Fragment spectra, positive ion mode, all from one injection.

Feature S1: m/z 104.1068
104.1068 <1.00>[precursor] 58.0653 <0.28>[C3H8N+ loss of C2H6O] 60.0810 <0.26>[C3H10N+ loss of C2H4O] 87.0439 <0.07> 86.0599 <0.04> 61.0109 <0.03>
56.0497 <0.02>[C3H6N+ loss of C2H8O] 69.0335 <0.02> 86.0316 <0.02> 86.0964 <0.02>[C5H12N+ loss of H2O] 76.0260 <0.01> 62.9292 <0.01>
62.0601 <0.01> 58.0288 <0.01> 58.0369 <0.01> 59.0731 <0.01>
Call: Tentatively Choline, C[N+](C)(C)CCO (C5H14NO, [M]+). Class: Organonitrogen compounds. Confidence 0.69. Elutes at 1.9 min.
Ranked candidates for C5H14NO [M]+: 0.69 Choline, C[N+](C)(C)CCO; 0.31 none of these

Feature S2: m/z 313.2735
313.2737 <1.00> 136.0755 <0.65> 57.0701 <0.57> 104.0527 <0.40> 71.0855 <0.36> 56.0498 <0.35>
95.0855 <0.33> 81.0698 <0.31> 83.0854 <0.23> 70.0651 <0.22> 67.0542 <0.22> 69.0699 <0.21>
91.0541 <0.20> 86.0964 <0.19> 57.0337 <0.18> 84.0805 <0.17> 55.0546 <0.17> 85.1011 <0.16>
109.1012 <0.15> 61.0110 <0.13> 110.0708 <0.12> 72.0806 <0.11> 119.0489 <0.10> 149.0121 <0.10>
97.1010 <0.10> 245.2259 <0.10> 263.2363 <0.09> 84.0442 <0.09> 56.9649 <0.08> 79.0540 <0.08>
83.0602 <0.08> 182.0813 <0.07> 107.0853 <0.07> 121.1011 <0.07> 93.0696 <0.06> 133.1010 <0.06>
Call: Small ions: 110.0708 C5H8N3+, 109.1012 C8H13+, 107.0853 C8H11+, 97.1010 C7H13+, 95.0855 C7H11+, 93.0696 C7H9+, 91.0541 C7H7+, 86.0964 C5H12N+, 85.1011 C6H13+, 84.0805 C5H10N+, 84.0442 C4H6NO+, 83.0854 C6H11+, 83.0602 C4H7N2+, 81.0698 C6H9+, 79.0540 C6H7+, 72.0806 C4H10N+, 71.0855 C5H11+, 70.0651 C4H8N+, 69.0699 C5H9+, 67.0542 C5H7+, 57.0701 C4H9+, 57.0337 C3H5O+, 56.0498 C3H6N+, 55.0546 C4H7+. Often a marker: 110.0708 (histidine immonium), 91.0541 (benzyl or tropylium), 86.0964 (leucine or isoleucine immonium); isomers are possible. Elutes at 2.0 min.

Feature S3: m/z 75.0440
57.0337 <1.00>[C3H5O+ loss of H2O] 56.9650 <0.14> 75.0440 <0.10>[precursor]
Call: C3H7O2+; most likely C3H6O2 as [M+H]+. No structure assigned. Confidence 0.98. Elutes at 2.0 min.
Ranked candidates: 0.21 propionate, CCC(=O)O as [M+H]+; 0.13 Reuterin, O=CCCO as [M+H]+; 0.11 Hydroxyacetone, CC(=O)CO as [M+H]+; 0.05 Glycerol, OCC(O)CO as [M+H-H2O]+; 0.50 none of these

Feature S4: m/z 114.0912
114.0912 <1.00>[precursor] 79.0542 <0.11>[C6H7+ loss of H2O + NH3] 72.9371 <0.09> 69.0699 <0.08>[C5H9+ loss of CH3NO] 96.0806 <0.07>[C6H10N+ loss of H2O] 86.0712 <0.06>
68.0495 <0.06>[C4H6N+ loss of C2H6O] 97.0647 <0.03>[C6H9O+ loss of NH3] 86.0599 <0.02>[C4H8NO+ loss of C2H4] 72.0444 <0.02>[C3H6NO+ loss of C3H6] 90.9477 <0.02> 104.0818 <0.02>
72.0807 <0.01>[C4H10N+ loss of C2H2O] 86.0964 <0.01>[C5H12N+ loss of CO] 55.0544 <0.01>[C4H7+ loss of C2H5NO] 71.0854 <0.01>[C5H11+ loss of HNCO] 70.0368 <0.01> 69.0334 <0.01>[C4H5O+ loss of C2H7N]
96.0443 <0.01> 71.0319 <0.01> 97.0113 <0.01> 58.0654 <0.01>[C3H8N+ loss of C3H4O] 73.0467 <0.01> 55.0181 <0.01>[C3H3O+ loss of C3H9N]
67.0543 <0.01>[C5H7+ loss of CH5NO] 86.0112 <0.01>
Call: Tentatively Caprolactam, OC1=NCCCCC1 (C6H11NO, [M+H]+). Confidence 0.53. Elutes at 2.0 min.
Ranked candidates: 0.53 Caprolactam, OC1=NCCCCC1 as [M+H]+; 0.04 Aminocaproic acid, NCCCCCC(=O)O as [M+H-H2O]+; 0.43 none of these

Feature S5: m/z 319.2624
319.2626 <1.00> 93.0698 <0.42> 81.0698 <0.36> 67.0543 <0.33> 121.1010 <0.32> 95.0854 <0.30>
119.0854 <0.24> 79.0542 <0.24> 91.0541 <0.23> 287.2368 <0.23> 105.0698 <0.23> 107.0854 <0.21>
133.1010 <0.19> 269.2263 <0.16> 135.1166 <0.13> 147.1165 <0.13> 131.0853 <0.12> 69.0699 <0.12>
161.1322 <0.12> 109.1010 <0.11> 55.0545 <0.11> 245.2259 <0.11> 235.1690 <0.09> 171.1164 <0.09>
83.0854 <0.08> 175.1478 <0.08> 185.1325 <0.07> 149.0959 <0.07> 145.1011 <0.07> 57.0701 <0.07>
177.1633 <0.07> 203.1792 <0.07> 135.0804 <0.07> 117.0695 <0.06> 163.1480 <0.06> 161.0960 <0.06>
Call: Mass differences fit CH4O to 287.2368. Small ions: 163.1480 C12H19+, 161.1322 C12H17+, 149.0959 C10H13O+, 147.1165 C11H15+, 145.1011 C11H13+, 135.1166 C10H15+, 135.0804 C9H11O+, 133.1010 C10H13+, 131.0853 C10H11+, 121.1010 C9H13+, 119.0854 C9H11+, 117.0695 C9H9+, 109.1010 C8H13+, 107.0854 C8H11+, 105.0698 C8H9+, 95.0854 C7H11+, 93.0698 C7H9+, 91.0541 C7H7+, 83.0854 C6H11+, 81.0698 C6H9+, 79.0542 C6H7+, 69.0699 C5H9+, 67.0543 C5H7+, 57.0701 C4H9+, 55.0545 C4H7+. Often a marker: 91.0541 (benzyl or tropylium); isomers are possible. Elutes at 2.0 min.

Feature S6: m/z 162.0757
84.0443 <1.00>[C4H6NO+ loss of C2H6O3] 116.0704 <0.47>[C5H10NO2+ loss of CH2O2] 84.9596 <0.26> 130.0497 <0.20>[C5H8NO3+ loss of CH4O] 134.0599 <0.18> 144.0443 <0.16>
116.0493 <0.15> 56.0497 <0.15>[C3H6N+] 144.0653 <0.12>[C6H10NO3+ loss of H2O] 162.0762 <0.11>[precursor] 116.9717 <0.10> 145.0840 <0.08>
114.9560 <0.07> 145.0494 <0.07> 102.0549 <0.06>[C4H8NO2+ loss of C2H4O2] 115.9632 <0.05> 85.0283 <0.04>[C4H5O2+ loss of C2H7NO2] 117.9795 <0.04>
98.0600 <0.04> 102.9701 <0.04> 98.9612 <0.04> 60.0446 <0.03> 134.0358 <0.03> 138.9860 <0.03>
106.0650 <0.03> 103.0389 <0.03> 74.0599 <0.03> 56.9650 <0.02>
Call: Tentatively Glutamic acid gamma methyl ester, COC(=O)CCC(N)C(=O)O (C6H11NO4, [M+H]+). Class: Carboxylic acids and derivatives. Confidence 0.66. Elutes at 2.0 min.
Ranked candidates for C6H11NO4 [M+H]+: 0.66 Glutamic acid gamma methyl ester, COC(=O)CCC(N)C(=O)O; 0.34 none of these

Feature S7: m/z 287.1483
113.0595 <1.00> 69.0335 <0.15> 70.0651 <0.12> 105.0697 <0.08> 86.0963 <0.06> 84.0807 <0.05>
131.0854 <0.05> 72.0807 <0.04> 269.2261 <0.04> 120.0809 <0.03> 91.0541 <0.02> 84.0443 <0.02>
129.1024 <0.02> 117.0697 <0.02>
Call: Small ions: 113.0595 C6H9O2+, 105.0697 C8H9+, 86.0963 C5H12N+, 70.0651 C4H8N+, 69.0335 C4H5O+. Elutes at 2.0 min.

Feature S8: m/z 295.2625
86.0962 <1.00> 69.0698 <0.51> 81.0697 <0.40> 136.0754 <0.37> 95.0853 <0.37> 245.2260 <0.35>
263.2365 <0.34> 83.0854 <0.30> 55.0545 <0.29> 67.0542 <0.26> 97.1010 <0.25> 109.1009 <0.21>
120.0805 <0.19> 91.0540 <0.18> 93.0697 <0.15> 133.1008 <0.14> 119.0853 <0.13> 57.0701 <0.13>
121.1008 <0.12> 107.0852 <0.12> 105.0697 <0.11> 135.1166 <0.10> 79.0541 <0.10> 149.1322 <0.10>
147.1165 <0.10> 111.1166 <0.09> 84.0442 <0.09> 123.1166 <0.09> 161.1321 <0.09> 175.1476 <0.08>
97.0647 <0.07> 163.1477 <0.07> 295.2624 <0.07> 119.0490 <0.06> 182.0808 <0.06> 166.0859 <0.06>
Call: Mass differences fit CH4O to 263.2365. Small ions: 163.1477 C12H19+, 149.1322 C11H17+, 135.1166 C10H15+, 123.1166 C9H15+, 121.1008 C9H13+, 111.1166 C8H15+, 109.1009 C8H13+, 107.0852 C8H11+, 97.1010 C7H13+, 97.0647 C6H9O+, 95.0853 C7H11+, 93.0697 C7H9+, 91.0540 C7H7+, 86.0962 C5H12N+, 84.0442 C4H6NO+, 83.0854 C6H11+, 81.0697 C6H9+, 79.0541 C6H7+, 69.0698 C5H9+, 67.0542 C5H7+, 57.0701 C4H9+, 55.0545 C4H7+. Often a marker: 91.0540 (benzyl or tropylium), 86.0962 (leucine or isoleucine immonium); isomers are possible. Elutes at 2.0 min.

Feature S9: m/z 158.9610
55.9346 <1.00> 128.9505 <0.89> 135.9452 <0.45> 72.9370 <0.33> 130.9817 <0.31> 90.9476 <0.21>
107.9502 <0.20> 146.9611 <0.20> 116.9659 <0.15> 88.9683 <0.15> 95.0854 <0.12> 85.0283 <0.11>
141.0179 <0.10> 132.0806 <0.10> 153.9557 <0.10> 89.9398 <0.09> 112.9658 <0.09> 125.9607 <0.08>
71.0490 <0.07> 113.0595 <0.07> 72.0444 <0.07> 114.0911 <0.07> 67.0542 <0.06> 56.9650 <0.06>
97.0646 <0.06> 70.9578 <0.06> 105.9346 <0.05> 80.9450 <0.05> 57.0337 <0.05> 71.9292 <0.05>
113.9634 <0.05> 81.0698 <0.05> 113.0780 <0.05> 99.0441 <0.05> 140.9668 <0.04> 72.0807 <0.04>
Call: Reads as inorganic or metal-containing ion. Confidence 0.80. Elutes at 2.0 min.

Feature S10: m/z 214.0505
214.0508 <1.00>[precursor] 70.0652 <0.68>[C4H8N+] 86.0963 <0.59>[C5H12N+] 72.0807 <0.58>[C4H10N+] 84.0807 <0.42>[C5H10N+] 84.0443 <0.36>[C4H6NO+]
144.9775 <0.36> 160.9478 <0.27> 116.9654 <0.26> 61.0106 <0.26>[C2H5S+] 56.9650 <0.25> 140.0706 <0.24>[C7H10NO2+ loss of H3NaOS]
95.0854 <0.22>[C7H11+] 55.0544 <0.22>[C4H7+] 67.0543 <0.21>[C5H7+] 69.0699 <0.20>[C5H9+] 168.0654 <0.20> 196.0968 <0.20>
57.0701 <0.18>[C4H9+] 80.9449 <0.18> 81.0697 <0.17>[C6H9+] 118.9629 <0.17> 168.1018 <0.17> 127.0864 <0.16>
79.0209 <0.16>[C2H7OS+] 126.0550 <0.16>[C6H8NO2+ loss of CH5NaOS] 191.1463 <0.15> 141.1021 <0.15> 196.1339 <0.15> 197.0921 <0.14>
98.0599 <0.14>[C5H8NO+] 129.1021 <0.14> 169.0970 <0.14> 149.0121 <0.13> 85.0280 <0.13>[C4H5O2+] 116.0706 <0.13>[C5H10NO2+ loss of C2H3NaOS]
Call: Likely N-acetyl-dl-methionine, CSCCC(NC(C)=O)C(=O)O (C7H13NO3S, [M+Na]+). Class: Carboxylic acids and derivatives. This ion alone may not settle the call. Confidence 0.76. Elutes at 2.0 min.

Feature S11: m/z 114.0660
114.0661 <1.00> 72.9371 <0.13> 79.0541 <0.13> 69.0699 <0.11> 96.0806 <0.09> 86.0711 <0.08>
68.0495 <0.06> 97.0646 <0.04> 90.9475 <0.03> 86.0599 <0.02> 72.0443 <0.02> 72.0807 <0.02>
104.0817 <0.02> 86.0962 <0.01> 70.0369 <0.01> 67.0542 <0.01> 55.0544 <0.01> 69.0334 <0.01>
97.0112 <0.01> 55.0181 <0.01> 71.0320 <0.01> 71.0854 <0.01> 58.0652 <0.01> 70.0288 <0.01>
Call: Composition C4H8N3O+; not identified further. Elutes at 2.0 min.

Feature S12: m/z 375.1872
86.0963 <1.00>[C5H12N+] 72.0808 <0.64>[C4H10N+] 84.0807 <0.53>[C5H10N+] 70.0651 <0.46>[C4H8N+] 84.0442 <0.40>[C4H6NO+] 129.1020 <0.33>[C6H13N2O+]
74.0598 <0.20>[C3H8NO+] 110.0711 <0.19>[C5H8N3+] 147.0762 <0.13>[C5H11N2O3+] 56.0496 <0.12>[C3H6N+] 102.0548 <0.11>[C4H8NO2+] 191.1026 <0.10>[C7H15N2O4+]
120.0805 <0.10>[C8H10N+] 60.0444 <0.09>[C2H6NO+] 55.0544 <0.08>[C4H7+] 87.0995 <0.05> 69.0698 <0.05>[C5H9+] 161.0915 <0.05>[C6H13N2O3+]
244.0932 <0.05>[C9H14N3O5+] 143.1178 <0.04>[C7H15N2O+] 201.1232 <0.04>[C9H17N2O3+] 157.1335 <0.04>[C8H17N2O+] 88.0393 <0.04>[C3H6NO2+] 357.2128 <0.04>
87.0553 <0.04>[C3H7N2O+] 244.1276 <0.04> 130.0498 <0.04> 132.1021 <0.04> 83.0602 <0.04> 101.0708 <0.04>
294.1435 <0.04> 183.1127 <0.04> 219.1347 <0.04> 141.1015 <0.03> 116.0704 <0.03> 173.1278 <0.03>
Call: C15H27N4O7+; most likely C15H26N4O7 as [M+H]+. No structure assigned. Confidence 0.78. Elutes at 2.0 min.
Ranked candidates for C15H26N4O7 [M+H]+: 0.07 Gln-Asp-Ile, CCC(C)C(NC(=O)C(CC(=O)O)NC(=O)C(N)CCC(N)=O)C(=O)O; 0.03 Asn-Glu-Ile, CCC(C)C(NC(=O)C(CCC(=O)O)NC(=O)C(N)CC(N)=O)C(=O)O; 0.90 none of these

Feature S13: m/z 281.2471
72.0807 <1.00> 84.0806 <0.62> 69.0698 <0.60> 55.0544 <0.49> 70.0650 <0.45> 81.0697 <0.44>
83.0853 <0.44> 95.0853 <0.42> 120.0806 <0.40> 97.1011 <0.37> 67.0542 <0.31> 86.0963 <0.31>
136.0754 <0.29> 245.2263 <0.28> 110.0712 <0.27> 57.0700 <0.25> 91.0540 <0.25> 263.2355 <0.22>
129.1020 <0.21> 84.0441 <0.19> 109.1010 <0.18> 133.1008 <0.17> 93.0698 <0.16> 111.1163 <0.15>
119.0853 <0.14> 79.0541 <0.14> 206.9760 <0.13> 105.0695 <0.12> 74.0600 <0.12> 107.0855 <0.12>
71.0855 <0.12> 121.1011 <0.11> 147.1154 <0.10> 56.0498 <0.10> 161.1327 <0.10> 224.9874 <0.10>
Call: Mass differences fit H2O to 263.2355, 2 H2O to 245.2263. Small ions: 121.1011 C9H13+, 111.1163 C8H15+, 109.1010 C8H13+, 107.0855 C8H11+, 97.1011 C7H13+, 95.0853 C7H11+, 93.0698 C7H9+, 83.0853 C6H11+, 81.0697 C6H9+, 79.0541 C6H7+, 74.0600 C3H8NO+, 72.0807 C4H10N+, 71.0855 C5H11+, 70.0650 C4H8N+, 69.0698 C5H9+, 67.0542 C5H7+, 57.0700 C4H9+, 56.0498 C3H6N+, 55.0544 C4H7+. Often a marker: 70.0650 (proline immonium); isomers are possible. Elutes at 2.1 min.

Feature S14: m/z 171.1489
171.1489 <1.00>[precursor] 72.0443 <0.88>[C3H6NO+ loss of C6H13N] 89.0708 <0.82>[C3H9N2O+ loss of C6H10] 116.9660 <0.76> 142.9816 <0.67> 72.0807 <0.57>[C4H10N+ loss of C5H9NO]
55.0545 <0.45>[C4H7+] 83.0854 <0.31>[C6H11+ loss of C3H8N2O] 86.0963 <0.29>[C5H12N+ loss of C4H7NO] 80.9449 <0.21> 143.1176 <0.13>[C7H15N2O+ loss of C2H4] 69.0699 <0.12>[C5H9+]
98.0963 <0.12>[C6H12N+ loss of C3H7NO] 98.9554 <0.11> 97.1010 <0.10>[C7H13+ loss of C2H6N2O] 126.0912 <0.09>[C7H12NO+ loss of C2H7N] 125.0958 <0.08>[C8H13O+ loss of CH6N2] 84.0442 <0.08>[C4H6NO+ loss of C5H13N]
79.0542 <0.08>[C6H7+ loss of C3H12N2O] 97.0647 <0.07>[C6H9O+ loss of C3H10N2] 107.0854 <0.07>[C8H11+ loss of CH8N2O] 111.0439 <0.07> 88.9524 <0.06> 93.0697 <0.06>[C7H9+ loss of C2H10N2O]
81.0698 <0.06>[C6H9+ loss of C3H10N2O] 67.0542 <0.06>[C5H7+] 83.0490 <0.05>[C5H7O+ loss of C4H12N2] 84.0808 <0.05>[C5H10N+ loss of C4H9NO] 152.9657 <0.05> 100.0755 <0.05>[C5H10NO+ loss of C4H9N]
125.0594 <0.05> 108.9609 <0.05> 110.0709 <0.05> 153.0135 <0.04> 111.0804 <0.04>[C7H11O+ loss of C2H8N2] 126.0549 <0.04>
Call: C9H19N2O+; most likely C9H18N2O as [M+H]+. No structure assigned. Confidence 0.83. Elutes at 2.1 min.
Ranked candidates for C9H18N2O [M+H]+: 0.15 3-Cyclohexyl-1,1-dimethylurea, CN(C)C(=O)NC1CCCCC1; 0.85 none of these

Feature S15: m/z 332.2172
86.0962 <1.00>[C5H12N+] 72.0807 <0.49>[C4H10N+] 185.1646 <0.30>[C10H21N2O+] 213.1593 <0.19>[C11H21N2O2+] 70.0651 <0.11>[C4H8N+] 199.1802 <0.10>[C11H23N2O+]
84.0806 <0.09>[C5H10N+] 84.0443 <0.08>[C4H6NO+] 120.0805 <0.06>[C8H10N+] 129.1020 <0.05>[C6H13N2O+] 162.0758 <0.05>[C6H12NO4+] 227.1755 <0.05>[C12H23N2O2+]
69.0698 <0.04>[C5H9+] 102.0548 <0.04>[C4H8NO2+] 110.0711 <0.04>[C5H8N3+] 55.0544 <0.04>[C4H7+] 314.2072 <0.04> 215.1388 <0.03>
187.1075 <0.03> 201.1229 <0.02> 143.1176 <0.02> 120.0659 <0.02> 144.0655 <0.02> 243.1328 <0.02>
Call: C15H30N3O5+; most likely C15H29N3O5 as [M+H]+. No structure assigned. Confidence 0.97. Elutes at 2.1 min.
Ranked candidates for C15H29N3O5 [M+H]+: 0.09 Ile-Ile-Ser, CCC(C)C(N)C(=O)NC(C(=O)NC(CO)C(=O)O)C(C)CC; 0.08 Ile-Leu-Ser, CCC(C)C(N)C(=O)NC(CC(C)C)C(=O)NC(CO)C(=O)O; 0.07 Leu-Ile-Ser, CCC(C)C(NC(=O)C(N)CC(C)C)C(=O)NC(CO)C(=O)O; 0.05 Leu-Leu-Ser, CC(C)CC(N)C(=O)NC(CC(C)C)C(=O)NC(CO)C(=O)O; 0.71 none of these

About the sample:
Sample origin: Mus musculus
Acquired on: Q Exactive
Study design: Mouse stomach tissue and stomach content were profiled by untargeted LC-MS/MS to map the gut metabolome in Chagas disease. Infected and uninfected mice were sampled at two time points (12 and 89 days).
Material: stomach tissue
Health: Chagas disease (infected)
Method: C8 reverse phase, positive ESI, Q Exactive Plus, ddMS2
Stomach position: middle
Time: 89 days
Data set: Mice GIMap Stomach Positive
